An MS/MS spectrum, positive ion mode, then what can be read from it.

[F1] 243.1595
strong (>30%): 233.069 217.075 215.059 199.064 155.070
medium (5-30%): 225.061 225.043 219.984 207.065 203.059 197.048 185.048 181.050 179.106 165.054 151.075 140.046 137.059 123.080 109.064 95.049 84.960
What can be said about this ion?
Likely magnesium adduct ion: MgC15H23O+. Observed at 81 s.

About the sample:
Study organism: Homo sapiens
Instrument: Q Exactive
Setting: house
Material: surface swab
Extract: ethanol
Data set: Homechem LCMS data
Keywords: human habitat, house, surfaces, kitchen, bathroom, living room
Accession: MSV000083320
